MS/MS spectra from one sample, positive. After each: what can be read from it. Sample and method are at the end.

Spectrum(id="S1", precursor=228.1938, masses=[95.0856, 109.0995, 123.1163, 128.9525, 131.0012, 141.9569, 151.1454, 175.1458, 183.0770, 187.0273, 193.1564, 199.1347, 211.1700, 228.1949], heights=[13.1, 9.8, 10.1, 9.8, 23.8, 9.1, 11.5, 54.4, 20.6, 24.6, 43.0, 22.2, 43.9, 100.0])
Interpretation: Composition C13H26NO2+; not identified further. RT 24.7 min.

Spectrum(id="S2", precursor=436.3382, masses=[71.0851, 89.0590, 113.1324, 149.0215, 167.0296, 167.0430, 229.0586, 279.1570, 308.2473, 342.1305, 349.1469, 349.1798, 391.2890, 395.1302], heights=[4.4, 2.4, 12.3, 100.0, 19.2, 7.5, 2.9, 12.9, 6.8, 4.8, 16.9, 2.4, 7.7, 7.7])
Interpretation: Composition C26H46NO4+; not identified further. This scan alone may not settle the call. Some main peaks are unassigned, so the spectrum may be mixed. RT 26.5 min.

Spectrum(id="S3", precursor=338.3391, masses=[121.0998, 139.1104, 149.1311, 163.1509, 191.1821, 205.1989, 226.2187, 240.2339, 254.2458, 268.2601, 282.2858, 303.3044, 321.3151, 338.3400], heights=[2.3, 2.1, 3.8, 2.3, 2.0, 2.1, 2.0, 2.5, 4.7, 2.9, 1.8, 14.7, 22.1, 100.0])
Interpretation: A weak lead: FA 22:1 amide, C22H43NO, [M+H]+. Estimated probability 0.69. RT 25.7 min.
Peak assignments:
  338.3400 precursor
  321.3151 C22H41O+ loss of NH3
  303.3044 C22H39+ loss of H2O + NH3
  254.2458 C16H32NO+ loss of C6H12
  149.1311 C11H17+
  139.1104 C9H15O+

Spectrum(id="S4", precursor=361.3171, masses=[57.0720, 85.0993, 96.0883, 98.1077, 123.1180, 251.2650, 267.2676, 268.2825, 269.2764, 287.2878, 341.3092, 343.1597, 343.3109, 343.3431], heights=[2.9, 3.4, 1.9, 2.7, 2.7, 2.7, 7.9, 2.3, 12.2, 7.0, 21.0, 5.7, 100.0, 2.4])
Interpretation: Candidate ion formulas, none certain: C23H41N2O+ (score 0.14, explains 38%). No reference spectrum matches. RT 24.6 min.

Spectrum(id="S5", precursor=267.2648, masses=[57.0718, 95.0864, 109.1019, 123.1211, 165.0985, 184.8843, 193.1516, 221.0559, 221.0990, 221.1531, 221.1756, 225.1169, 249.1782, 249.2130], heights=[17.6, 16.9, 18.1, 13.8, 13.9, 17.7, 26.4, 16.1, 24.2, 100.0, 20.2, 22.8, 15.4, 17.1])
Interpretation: Composition C18H35O+; not identified further. This scan alone may not settle the call. Some main peaks are unassigned, so the spectrum may be mixed. RT 24.6 min.

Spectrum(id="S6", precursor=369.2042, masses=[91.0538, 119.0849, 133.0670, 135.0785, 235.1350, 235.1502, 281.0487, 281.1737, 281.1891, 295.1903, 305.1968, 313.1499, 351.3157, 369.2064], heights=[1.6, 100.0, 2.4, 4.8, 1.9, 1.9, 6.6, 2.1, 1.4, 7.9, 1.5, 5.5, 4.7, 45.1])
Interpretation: Best ion formula, uncertain: C23H29O4+. Estimated probability 0.79. RT 23.4 min.
Chance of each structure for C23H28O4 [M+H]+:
  Cc1cc(C)cc(C2OCC3(CO2)COC(c2cc(C)cc(C)c2)OC3)c1 0.06
  Cc1ccc(C2OCC3(CO2)COC(c2ccc(C)cc2C)OC3)c(C)c1 0.03
  Cc1ccc(C)c(C2OCC3(CO2)COC(c2cc(C)ccc2C)OC3)c1 0.03
  Cc1ccc(C2OCC3(CO2)COC(c2ccc(C)c(C)c2)OC3)cc1C (in silico) 0.03
  not listed 0.85
Peak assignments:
  369.2064 precursor
  119.0849 C9H11+

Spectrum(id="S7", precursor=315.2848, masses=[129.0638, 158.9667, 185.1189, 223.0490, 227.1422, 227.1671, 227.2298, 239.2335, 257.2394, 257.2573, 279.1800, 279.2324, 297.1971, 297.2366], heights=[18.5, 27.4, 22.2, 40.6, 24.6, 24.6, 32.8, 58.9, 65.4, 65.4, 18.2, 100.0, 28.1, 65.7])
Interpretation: No formula scored well. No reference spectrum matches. RT 24.3 min.

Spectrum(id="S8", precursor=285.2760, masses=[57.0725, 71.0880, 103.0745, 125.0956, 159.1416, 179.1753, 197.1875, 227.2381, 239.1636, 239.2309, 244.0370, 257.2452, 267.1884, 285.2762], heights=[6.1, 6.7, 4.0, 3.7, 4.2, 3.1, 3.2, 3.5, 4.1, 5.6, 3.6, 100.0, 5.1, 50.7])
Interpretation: Composition C18H37O2+; not identified further. This scan alone may not settle the call. RT 24.3 min.

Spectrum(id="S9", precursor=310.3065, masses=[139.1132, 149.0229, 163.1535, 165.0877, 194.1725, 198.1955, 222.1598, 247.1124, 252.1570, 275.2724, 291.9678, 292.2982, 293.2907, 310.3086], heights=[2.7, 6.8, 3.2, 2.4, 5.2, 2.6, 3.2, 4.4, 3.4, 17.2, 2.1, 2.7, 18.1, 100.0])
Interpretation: Composition C20H40NO+; not identified further. This scan alone may not settle the call. RT 24.8 min.

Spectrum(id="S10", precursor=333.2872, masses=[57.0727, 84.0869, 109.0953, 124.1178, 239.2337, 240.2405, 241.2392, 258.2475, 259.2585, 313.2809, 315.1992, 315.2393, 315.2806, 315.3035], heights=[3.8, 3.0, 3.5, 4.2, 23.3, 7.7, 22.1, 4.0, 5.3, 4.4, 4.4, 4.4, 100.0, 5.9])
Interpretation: Candidate ion formulas, none certain: C21H37N2O+ (score 0.24, explains 35%). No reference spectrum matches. RT 23.4 min.

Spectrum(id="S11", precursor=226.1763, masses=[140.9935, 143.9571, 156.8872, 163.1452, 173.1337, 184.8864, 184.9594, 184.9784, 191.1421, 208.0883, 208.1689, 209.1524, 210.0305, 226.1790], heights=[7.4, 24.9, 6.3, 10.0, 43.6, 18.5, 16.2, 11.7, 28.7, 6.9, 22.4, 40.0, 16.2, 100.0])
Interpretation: Losses from the precursor: NH3 to 209.1524. No formula scored well. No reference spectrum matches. RT 24.5 min.

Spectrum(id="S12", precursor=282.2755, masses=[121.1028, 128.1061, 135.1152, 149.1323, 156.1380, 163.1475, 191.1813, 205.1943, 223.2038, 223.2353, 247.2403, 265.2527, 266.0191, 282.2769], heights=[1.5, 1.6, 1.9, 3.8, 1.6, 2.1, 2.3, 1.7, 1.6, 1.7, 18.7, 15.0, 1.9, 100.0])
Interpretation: Best ion formula, uncertain: C18H36NO+. Estimated probability 0.83. RT 23.6 min.
Peak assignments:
  282.2769 precursor
  265.2527 C18H33O+ loss of NH3
  247.2403 C18H31+ loss of H2O + NH3
  223.2038 C15H27O+ loss of C3H9N
  205.1943 C15H25+ loss of C3H11NO
  156.1380 C9H18NO+
  149.1323 C11H17+
  128.1061 C7H14NO+

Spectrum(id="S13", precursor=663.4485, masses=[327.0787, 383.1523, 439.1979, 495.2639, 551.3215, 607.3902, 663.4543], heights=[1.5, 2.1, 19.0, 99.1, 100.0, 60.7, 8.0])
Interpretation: Likely Tris(2,4-di-tert-butylphenyl)phosphate, CC(C)(C)c1ccc(OP(=O)(Oc2ccc(C(C)(C)C)cc2C(C)(C)C)Oc2ccc(C(C)(C)C)cc2C(C)(C)C)c(C(C)(C)C)c1 (C42H63O4P, [M+H]+). Class: Organic phosphoric acids and derivatives. Estimated probability 0.80. RT 29.2 min.
Chance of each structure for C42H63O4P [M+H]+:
  Tris(2,4-di-tert-butylphenyl)phosphate, CC(C)(C)c1ccc(OP(=O)(Oc2ccc(C(C)(C)C)cc2C(C)(C)C)Oc2ccc(C(C)(C)C)cc2C(C)(C)C)c(C(C)(C)C)c1 0.80
  tris(3,5-ditert-butylphenyl) phosphate, CC(C)(C)c1cc(OP(=O)(Oc2cc(C(C)(C)C)cc(C(C)(C)C)c2)Oc2cc(C(C)(C)C)cc(C(C)(C)C)c2)cc(C(C)(C)C)c1 0.04
  not listed 0.16
Peak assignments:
  663.4543 precursor
  607.3902 C38H56O4P+ loss of C4H8
  495.2639 C30H40O4P+

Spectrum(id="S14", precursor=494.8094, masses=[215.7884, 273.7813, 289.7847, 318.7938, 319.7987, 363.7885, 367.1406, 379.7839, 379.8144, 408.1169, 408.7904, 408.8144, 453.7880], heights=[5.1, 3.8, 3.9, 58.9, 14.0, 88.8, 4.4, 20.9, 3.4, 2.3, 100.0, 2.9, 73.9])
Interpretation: Likely inorganic or metal-containing ion. Estimated probability 0.80. RT 27.3 min.

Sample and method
Source: Aspergillus sydowii
Instrument: TripleTOF 5600
This injection: material: culture supernatant; treatment: 5.13 M NaCl; time: 4 days; strain: EXF-12860; method: TripleTOF 5600+ positive, Phenyl-Hexyl nanoLC
Title: Untargeted Metabolomics of cell-free extracts from Aspergillus sydowii grown under low- and high-salt conditions
